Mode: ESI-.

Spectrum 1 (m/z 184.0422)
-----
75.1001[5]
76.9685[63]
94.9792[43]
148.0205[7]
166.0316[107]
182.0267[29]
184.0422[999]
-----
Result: Tentative composition C8H10NO2S-. Another ion of the same compound would help confirm this. It comes off at 10.5 min. Collision energy 30.

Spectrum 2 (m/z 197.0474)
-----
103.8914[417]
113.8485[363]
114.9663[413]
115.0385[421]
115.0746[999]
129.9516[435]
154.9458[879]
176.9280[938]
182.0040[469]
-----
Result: Likely inorganic or metal-containing ion. This scan alone may not settle the call. It comes off at 10.5 min. Collision energy 30.

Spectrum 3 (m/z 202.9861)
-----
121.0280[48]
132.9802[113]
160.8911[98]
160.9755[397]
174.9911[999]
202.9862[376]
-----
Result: Precursor loses CO to 174.9911, C2H2O to 160.9755. Formula candidates: C3H9O6P2- 0.24. It comes off at 10.5 min. Collision energy 30.

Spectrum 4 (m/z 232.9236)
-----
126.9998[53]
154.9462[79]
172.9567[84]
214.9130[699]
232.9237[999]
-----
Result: Likely inorganic or metal-containing ion. It comes off at 10.5 min. Collision energy 30.

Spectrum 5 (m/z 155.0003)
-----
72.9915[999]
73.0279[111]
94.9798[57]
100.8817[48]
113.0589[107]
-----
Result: Formula candidates: C3H7O5S- 0.42. The spectrum may be mixed. It comes off at 10.5 min. Collision energy 30.

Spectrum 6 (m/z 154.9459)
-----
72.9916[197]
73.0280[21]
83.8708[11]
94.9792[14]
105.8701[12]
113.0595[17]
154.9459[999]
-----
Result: Not annotated. It comes off at 10.5 min. Collision energy 30.

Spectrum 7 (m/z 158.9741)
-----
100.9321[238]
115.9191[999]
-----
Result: Likely inorganic or metal-containing ion. It comes off at 10.5 min. Collision energy 30.

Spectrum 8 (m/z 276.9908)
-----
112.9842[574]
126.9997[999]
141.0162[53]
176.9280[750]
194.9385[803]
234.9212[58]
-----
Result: Likely inorganic or metal-containing ion. It comes off at 10.5 min. Collision energy 30.

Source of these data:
Source: Homo sapiens
Mass spectrometer: Thermo Q Exactive Plus Orbitrap
Method: CSH, negative mode
Material: jejunum lumen supernatant
Time: time point 8
Sample metadata: factor: Time point 8
Study: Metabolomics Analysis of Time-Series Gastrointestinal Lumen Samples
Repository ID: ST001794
